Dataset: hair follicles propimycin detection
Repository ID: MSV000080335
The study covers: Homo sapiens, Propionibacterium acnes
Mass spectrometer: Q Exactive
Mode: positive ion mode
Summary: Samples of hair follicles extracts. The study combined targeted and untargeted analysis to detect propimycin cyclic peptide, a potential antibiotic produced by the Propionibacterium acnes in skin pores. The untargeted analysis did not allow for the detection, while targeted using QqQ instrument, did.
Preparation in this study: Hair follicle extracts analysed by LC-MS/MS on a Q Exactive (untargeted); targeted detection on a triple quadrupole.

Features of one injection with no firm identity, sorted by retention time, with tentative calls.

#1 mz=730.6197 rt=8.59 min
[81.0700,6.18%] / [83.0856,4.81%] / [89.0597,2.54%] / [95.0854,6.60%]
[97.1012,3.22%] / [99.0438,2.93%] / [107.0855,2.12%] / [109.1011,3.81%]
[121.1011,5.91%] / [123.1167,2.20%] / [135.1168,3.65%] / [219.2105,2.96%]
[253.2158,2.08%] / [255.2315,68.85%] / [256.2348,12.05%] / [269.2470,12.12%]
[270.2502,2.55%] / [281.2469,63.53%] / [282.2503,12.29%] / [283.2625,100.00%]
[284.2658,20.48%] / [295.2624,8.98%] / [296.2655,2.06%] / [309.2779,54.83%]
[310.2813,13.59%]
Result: Tentative formulas, best first: C42H84NO8+ (78% of fragment height). If right, neutral C42H83NO8, [M+H]+. Assuming C42H84NO8+: peaks explained: 309.2779 C20H37O2+, 295.2624 C19H35O2+, 283.2625 C18H35O2+, 281.2469 C18H33O2+, 269.2470 C17H33O2+, 255.2315 C16H31O2+, 95.0854 C7H11+, 83.0856 C6H11+, 81.0700 C6H9+.

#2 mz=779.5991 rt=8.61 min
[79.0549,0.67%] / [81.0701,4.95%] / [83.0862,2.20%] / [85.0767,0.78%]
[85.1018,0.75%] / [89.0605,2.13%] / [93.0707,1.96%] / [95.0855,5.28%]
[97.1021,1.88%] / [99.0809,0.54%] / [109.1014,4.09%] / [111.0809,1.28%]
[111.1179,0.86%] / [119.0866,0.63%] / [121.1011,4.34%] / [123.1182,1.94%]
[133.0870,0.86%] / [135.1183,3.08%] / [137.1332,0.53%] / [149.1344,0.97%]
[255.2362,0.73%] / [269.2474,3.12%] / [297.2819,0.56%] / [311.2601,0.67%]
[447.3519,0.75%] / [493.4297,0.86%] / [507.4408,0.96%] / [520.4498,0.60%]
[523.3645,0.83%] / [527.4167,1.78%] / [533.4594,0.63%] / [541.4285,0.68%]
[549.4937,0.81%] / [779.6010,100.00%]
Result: Small ions: 137.1332 C10H17+, 111.0809 C7H11O+, 109.1014 C8H13+, 99.0809 C6H11O+, 97.1021 C7H13+, 95.0855 C7H11+, 93.0707 C7H9+, 89.0605 C4H9O2+, 85.1018 C6H13+, 85.0767 C4H9N2+, 83.0862 C6H11+, 81.0701 C6H9+, 79.0549 C6H7+.

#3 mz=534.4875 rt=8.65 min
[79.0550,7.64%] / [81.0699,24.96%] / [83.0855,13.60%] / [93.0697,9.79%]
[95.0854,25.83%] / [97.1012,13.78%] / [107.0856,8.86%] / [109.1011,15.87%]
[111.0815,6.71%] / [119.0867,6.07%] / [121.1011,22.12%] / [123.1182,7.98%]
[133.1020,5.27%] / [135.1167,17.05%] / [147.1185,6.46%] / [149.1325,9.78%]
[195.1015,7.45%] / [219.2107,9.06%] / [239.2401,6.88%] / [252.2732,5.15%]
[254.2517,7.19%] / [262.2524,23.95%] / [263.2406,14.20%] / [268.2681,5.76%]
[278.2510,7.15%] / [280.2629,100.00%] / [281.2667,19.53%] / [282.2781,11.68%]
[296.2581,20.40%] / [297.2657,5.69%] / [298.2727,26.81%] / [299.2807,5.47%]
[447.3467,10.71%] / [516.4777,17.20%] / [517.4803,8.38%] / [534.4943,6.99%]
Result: Ion formula C34H64NO3+; adduct and structure open.
Assigned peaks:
  79.0550 = C6H7+
  81.0699 = C6H9+
  83.0855 = C6H11+
  93.0697 = C7H9+
  95.0854 = C7H11+
  97.1012 = C7H13+
  107.0856 = C8H11+
  109.1011 = C8H13+
  133.1020 = C10H13+
  149.1325 = C11H17+
  195.1015 = C11H15O3+
  219.2107 = C16H27+
  262.2524 = C18H32N+
  280.2629 = C18H34NO+
  282.2781 = C18H36NO+
  296.2581 = C18H34NO2+
  298.2727 = C18H36NO2+
  516.4777 = C34H62NO2+ (loss of H2O)
  534.4943 = precursor

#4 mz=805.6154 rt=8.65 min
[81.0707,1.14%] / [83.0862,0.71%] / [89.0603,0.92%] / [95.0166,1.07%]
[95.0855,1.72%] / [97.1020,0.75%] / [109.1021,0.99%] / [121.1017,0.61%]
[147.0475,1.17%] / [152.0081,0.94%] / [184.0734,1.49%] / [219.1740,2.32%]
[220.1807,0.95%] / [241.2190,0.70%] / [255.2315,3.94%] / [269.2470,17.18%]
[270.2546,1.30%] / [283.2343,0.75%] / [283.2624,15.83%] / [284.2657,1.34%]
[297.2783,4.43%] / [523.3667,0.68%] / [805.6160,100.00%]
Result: Small ions: 109.1021 C8H13+, 95.0855 C7H11+, 89.0603 C4H9O2+, 81.0707 C6H9+.

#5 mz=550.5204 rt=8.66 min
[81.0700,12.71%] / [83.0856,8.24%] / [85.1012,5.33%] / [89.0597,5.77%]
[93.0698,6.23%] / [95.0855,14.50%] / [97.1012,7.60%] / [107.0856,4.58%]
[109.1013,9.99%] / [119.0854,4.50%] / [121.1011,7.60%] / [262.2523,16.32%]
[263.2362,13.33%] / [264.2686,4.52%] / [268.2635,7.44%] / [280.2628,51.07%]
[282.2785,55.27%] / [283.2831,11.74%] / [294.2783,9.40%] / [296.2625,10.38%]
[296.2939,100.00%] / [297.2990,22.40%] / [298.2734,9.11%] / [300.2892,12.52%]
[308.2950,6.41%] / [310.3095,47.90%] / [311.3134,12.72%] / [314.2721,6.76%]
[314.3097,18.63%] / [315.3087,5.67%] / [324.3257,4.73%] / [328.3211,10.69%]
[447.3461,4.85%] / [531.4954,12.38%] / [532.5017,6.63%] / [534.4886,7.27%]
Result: Tentative formulas, best first: C35H68NO3+ (74% of fragment height). If right, neutral C35H67NO3, [M+H]+. Assuming C35H68NO3+: fragments: 534.4886 C34H64NO3+, 328.3211 C20H42NO2+, 324.3257 C21H42NO+, 310.3095 C20H40NO+, 308.2950 C20H38NO+, 300.2892 C18H38NO2+, 298.2734 C18H36NO2+, 296.2939 C19H38NO+, 294.2783 C19H36NO+, 282.2785 C18H36NO+, 280.2628 C18H34NO+, 268.2635 C17H34NO+, 264.2686 C18H34N+, 263.2362 C18H31O+, 262.2523 C18H32N+, 119.0854 C9H11+, 109.1013 C8H13+, 107.0856 C8H11+, 97.1012 C7H13+, 95.0855 C7H11+, 93.0698 C7H9+, 85.1012 C6H13+, 83.0856 C6H11+, 81.0700 C6H9+.

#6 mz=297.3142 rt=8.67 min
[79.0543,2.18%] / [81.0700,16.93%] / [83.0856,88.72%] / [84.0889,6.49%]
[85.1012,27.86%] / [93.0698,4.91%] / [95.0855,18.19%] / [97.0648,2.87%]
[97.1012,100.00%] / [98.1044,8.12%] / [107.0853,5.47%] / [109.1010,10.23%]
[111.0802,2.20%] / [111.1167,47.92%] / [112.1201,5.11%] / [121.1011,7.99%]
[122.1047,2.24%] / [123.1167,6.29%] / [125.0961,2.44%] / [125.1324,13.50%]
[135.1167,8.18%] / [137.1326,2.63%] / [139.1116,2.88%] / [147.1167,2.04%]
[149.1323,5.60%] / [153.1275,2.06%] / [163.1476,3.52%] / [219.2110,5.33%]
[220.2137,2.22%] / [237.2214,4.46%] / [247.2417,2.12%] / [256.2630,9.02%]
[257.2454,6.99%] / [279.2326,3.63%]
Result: Best ion formula, uncertain: C20H41O+.
Assigned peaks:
  81.0700 = C6H9+
  83.0856 = C6H11+
  85.1012 = C6H13+
  95.0855 = C7H11+
  97.1012 = C7H13+
  109.1010 = C8H13+
  111.1167 = C8H15+
  125.1324 = C9H17+

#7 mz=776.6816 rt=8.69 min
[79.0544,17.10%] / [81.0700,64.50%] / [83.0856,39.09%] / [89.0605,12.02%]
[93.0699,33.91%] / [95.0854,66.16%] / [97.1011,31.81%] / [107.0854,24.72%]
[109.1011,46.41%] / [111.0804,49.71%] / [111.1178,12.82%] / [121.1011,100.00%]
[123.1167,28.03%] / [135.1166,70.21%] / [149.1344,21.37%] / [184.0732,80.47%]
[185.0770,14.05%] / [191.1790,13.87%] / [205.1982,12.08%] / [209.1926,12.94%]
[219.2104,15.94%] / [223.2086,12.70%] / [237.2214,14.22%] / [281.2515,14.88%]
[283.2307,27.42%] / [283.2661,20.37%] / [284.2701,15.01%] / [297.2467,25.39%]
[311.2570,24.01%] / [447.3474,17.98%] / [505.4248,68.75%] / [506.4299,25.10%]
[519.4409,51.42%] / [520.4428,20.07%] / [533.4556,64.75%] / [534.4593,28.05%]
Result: Small ions: 111.1178 C8H15+, 109.1011 C8H13+, 107.0854 C8H11+, 97.1011 C7H13+, 95.0854 C7H11+, 93.0699 C7H9+, 89.0605 C4H9O2+, 83.0856 C6H11+, 81.0700 C6H9+, 79.0544 C6H7+.

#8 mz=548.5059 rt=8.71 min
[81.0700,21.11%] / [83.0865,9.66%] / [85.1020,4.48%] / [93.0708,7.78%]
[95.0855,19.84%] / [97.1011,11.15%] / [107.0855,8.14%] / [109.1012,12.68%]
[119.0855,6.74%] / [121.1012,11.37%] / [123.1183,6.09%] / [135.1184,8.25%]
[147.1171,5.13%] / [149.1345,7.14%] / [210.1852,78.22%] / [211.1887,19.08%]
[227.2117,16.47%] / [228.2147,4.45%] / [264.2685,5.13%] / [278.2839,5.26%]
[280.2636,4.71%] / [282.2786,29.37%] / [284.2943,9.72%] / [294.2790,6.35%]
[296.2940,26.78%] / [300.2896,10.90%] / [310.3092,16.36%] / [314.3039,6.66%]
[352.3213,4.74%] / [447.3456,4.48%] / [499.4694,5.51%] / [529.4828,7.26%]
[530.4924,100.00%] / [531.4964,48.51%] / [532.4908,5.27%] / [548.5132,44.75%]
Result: Small ions: 147.1171 C11H15+, 119.0855 C9H11+, 109.1012 C8H13+, 107.0855 C8H11+, 97.1011 C7H13+, 95.0855 C7H11+, 93.0708 C7H9+, 83.0865 C6H11+, 81.0700 C6H9+.

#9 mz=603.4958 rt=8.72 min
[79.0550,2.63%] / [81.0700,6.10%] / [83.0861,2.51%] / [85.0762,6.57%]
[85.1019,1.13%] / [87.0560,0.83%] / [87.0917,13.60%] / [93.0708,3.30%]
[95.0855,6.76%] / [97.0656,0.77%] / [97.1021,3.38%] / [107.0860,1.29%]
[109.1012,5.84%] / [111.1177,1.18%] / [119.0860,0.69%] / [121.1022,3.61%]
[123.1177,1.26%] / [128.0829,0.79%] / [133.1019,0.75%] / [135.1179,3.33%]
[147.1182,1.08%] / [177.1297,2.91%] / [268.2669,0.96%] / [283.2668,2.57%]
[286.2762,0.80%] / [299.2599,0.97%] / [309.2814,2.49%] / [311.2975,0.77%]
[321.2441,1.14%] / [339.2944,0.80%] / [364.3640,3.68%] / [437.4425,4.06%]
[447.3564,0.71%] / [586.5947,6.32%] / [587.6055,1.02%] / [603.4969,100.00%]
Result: Best ion formula, uncertain: C36H68NaO5+. This scan alone may not settle the call.

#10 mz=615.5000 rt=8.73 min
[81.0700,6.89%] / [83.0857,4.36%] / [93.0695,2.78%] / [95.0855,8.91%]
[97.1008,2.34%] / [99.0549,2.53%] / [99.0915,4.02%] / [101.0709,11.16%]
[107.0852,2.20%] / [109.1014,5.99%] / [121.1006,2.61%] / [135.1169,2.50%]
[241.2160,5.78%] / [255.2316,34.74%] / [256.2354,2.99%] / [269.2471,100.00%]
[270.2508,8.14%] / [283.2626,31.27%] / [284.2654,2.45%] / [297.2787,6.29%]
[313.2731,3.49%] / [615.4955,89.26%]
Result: Best ion formula, uncertain: C39H67O5+.
Assigned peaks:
  81.0700 = C6H9+
  83.0857 = C6H11+
  95.0855 = C7H11+
  109.1014 = C8H13+
  241.2160 = C15H29O2+
  255.2316 = C16H31O2+
  269.2471 = C17H33O2+
  283.2626 = C18H35O2+
  297.2787 = C19H37O2+
  615.4955 = precursor

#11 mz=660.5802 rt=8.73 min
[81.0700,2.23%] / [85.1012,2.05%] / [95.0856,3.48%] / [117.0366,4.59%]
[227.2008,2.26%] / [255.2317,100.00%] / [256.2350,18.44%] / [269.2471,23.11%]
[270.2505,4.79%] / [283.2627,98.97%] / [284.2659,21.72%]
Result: Tentative formulas, best first: C38H78NO7+ (66% of fragment height).

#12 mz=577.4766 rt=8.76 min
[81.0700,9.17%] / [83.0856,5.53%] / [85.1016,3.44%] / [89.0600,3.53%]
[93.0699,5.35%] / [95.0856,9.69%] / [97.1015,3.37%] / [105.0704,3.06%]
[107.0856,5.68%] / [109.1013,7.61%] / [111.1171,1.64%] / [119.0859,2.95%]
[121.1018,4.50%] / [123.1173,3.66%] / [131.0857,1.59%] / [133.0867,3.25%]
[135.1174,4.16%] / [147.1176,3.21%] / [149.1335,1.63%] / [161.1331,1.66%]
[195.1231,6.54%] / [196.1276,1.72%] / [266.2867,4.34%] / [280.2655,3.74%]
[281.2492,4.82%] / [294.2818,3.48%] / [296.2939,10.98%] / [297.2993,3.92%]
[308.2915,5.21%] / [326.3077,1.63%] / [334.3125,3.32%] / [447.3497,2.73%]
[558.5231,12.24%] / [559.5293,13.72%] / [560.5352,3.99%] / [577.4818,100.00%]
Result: Best ion formula, uncertain: C34H66NaO5+. This scan alone may not settle the call.
Assigned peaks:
  81.0700 = C6H9+
  83.0856 = C6H11+
  85.1016 = C6H13+
  93.0699 = C7H9+
  95.0856 = C7H11+
  97.1015 = C7H13+
  105.0704 = C8H9+
  107.0856 = C8H11+
  109.1013 = C8H13+
  111.1171 = C8H15+
  119.0859 = C9H11+
  131.0857 = C10H11+
  147.1176 = C11H15+
  161.1331 = C12H17+
  195.1231 = C8H19O5+
  281.2492 = C18H33O2+
  577.4818 = precursor

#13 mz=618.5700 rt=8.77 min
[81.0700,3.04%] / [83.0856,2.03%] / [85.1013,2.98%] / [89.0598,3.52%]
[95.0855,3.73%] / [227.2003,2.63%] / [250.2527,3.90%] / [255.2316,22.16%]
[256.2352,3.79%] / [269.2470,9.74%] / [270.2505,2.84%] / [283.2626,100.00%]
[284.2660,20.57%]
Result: C36H76NO6+; most likely C36H72O6 as [M+NH4]+. No structure assigned. Likely class: Fatty Acyls.
Possible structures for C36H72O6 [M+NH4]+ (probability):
  2-[2-[2-(2-dodecoxyethoxy)ethoxy]ethoxy]ethyl hexadecanoate, CCCCCCCCCCCCCCCC(=O)OCCOCCOCCOCCOCCCCCCCCCCCC 26%
  CCCCCCCCCCCCCCCCCCCCCCCCCCCC(=O)OCCOCCOCCOCCO (in silico) 9%
  not listed 65%
Assigned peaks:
  255.2316 = C16H31O2+
  269.2470 = C17H33O2+
  283.2626 = C18H35O2+

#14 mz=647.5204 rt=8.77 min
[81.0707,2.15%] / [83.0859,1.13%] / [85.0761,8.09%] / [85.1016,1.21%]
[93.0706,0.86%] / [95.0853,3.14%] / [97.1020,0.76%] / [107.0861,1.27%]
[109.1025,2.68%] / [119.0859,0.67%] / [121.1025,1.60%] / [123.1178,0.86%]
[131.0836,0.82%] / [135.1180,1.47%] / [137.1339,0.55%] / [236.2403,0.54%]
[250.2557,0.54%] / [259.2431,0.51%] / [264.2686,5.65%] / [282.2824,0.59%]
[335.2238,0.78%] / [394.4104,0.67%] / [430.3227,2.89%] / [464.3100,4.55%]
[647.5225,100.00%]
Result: Small ions: 119.0859 C9H11+, 107.0861 C8H11+, 97.1020 C7H13+, 95.0853 C7H11+, 93.0706 C7H9+, 85.1016 C6H13+, 85.0761 C4H9N2+, 83.0859 C6H11+, 81.0707 C6H9+.

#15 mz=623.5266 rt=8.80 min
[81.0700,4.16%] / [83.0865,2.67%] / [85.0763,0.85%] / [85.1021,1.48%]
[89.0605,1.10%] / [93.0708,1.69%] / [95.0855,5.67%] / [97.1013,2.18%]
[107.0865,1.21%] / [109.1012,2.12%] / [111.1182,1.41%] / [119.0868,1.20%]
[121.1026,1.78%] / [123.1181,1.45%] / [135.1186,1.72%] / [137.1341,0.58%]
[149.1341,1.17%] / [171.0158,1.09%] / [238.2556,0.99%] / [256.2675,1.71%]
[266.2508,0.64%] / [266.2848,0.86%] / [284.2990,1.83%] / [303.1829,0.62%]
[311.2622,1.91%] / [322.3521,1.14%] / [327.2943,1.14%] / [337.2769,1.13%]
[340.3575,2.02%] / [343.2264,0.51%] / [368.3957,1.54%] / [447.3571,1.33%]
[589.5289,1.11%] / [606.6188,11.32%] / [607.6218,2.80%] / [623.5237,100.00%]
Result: Best ion formula, uncertain: C38H71O6+.

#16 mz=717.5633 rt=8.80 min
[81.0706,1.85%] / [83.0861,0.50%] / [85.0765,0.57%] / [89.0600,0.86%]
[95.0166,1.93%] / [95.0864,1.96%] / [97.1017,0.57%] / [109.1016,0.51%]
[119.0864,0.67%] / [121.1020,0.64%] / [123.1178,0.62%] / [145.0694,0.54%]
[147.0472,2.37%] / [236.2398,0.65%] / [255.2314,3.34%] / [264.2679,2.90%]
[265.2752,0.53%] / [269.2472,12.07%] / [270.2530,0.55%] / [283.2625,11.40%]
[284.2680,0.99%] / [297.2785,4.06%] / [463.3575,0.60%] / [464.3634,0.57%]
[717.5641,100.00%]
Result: Small ions: 119.0864 C9H11+, 95.0864 C7H11+, 89.0600 C4H9O2+, 81.0706 C6H9+.
